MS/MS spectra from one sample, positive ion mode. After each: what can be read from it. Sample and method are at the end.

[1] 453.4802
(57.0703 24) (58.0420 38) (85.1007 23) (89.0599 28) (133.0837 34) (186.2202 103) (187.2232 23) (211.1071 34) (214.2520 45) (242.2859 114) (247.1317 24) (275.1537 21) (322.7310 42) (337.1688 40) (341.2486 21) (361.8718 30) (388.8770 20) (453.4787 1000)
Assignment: Ion formula probably C29H61N2O+. RT 14.7 min.

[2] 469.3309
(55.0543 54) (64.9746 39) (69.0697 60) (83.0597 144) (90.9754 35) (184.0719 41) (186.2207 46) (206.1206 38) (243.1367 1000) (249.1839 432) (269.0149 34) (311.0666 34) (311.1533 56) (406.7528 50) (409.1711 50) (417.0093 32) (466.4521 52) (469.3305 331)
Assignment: Ion formula probably C28H46NaO4+. Estimated probability 0.57. RT 14.8 min.
Peaks: m/z 55.0543 C4H7+; m/z 69.0697 C5H9+; m/z 243.1367 C14H20NaO2+; m/z 249.1839 C14H26NaO2+; m/z 469.3305 C28H46NaO4+ precursor

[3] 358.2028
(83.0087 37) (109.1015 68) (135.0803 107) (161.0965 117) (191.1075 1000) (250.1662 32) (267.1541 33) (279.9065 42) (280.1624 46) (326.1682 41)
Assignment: Composition C21H28NO4+; not identified further. This scan alone may not settle the call. Estimated probability 0.97. RT 14.8 min.
Peaks: m/z 109.1015 C8H13+; m/z 135.0803 C9H11O+; m/z 161.0965 C11H13O+; m/z 191.1075 C12H15O2+

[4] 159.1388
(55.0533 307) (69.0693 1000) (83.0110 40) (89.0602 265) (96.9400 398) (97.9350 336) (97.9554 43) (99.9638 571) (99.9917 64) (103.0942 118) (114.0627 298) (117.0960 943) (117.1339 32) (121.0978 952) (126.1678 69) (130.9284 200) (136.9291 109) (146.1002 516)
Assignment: C9H19O2+; most likely C9H18O2 as [M+H]+. No structure assigned. Much of the strong signal is not assigned to this ion. RT 14.9 min.

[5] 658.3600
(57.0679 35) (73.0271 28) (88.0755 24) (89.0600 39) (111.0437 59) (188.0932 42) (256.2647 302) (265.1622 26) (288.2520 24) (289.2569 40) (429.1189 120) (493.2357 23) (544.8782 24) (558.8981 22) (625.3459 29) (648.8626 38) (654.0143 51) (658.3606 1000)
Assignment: No annotation. RT 15.0 min.

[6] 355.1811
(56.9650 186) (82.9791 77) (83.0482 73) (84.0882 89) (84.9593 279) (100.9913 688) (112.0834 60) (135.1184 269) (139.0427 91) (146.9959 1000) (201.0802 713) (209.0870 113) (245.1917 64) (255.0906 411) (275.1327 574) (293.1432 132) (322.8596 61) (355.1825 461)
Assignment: Reads as calcium adduct ion (CaC17H31O5+). Estimated probability 0.50. RT 15.0 min.

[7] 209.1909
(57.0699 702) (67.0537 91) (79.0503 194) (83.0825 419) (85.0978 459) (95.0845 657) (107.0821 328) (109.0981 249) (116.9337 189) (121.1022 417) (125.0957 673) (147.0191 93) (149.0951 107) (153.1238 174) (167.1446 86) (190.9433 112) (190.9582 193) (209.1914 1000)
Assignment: Composition C14H25O+; not identified further. This ion alone may not settle the call. RT 15.3 min.

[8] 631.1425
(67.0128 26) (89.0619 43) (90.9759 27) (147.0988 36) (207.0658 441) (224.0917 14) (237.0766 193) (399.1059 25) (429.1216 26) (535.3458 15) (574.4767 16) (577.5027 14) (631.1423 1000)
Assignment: C31H28NaO13+; most likely C31H28O13 as [M+Na]+. No structure assigned. This ion alone may not settle the call. Estimated probability 0.71. RT 15.5 min.
Peaks: m/z 207.0658 C11H11O4+; m/z 237.0766 C12H13O5+; m/z 399.1059 C19H20NaO8+; m/z 631.1423 C31H28NaO13+ precursor

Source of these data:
Organism or sample type: Mus musculus
MS platform: 6545 Q-TOF LC/MS
Preparation in this study: BALF extracted with chloroform-methanol-water (1:3:1); LC-MS/MS on Agilent 6545 Q-TOF, Poroshell 120 SB-C18 column (2.1x100 mm, 2.7 um), positive mode.
Health: ARDS model
Latitude and longitude as deposited: 40.00 N, 83.02 W
Extract: chloroform-methanol-water (1:3:1)
Material: bronchoalveolar lavage fluid
Treatment: sham (no EV treatment)
Title: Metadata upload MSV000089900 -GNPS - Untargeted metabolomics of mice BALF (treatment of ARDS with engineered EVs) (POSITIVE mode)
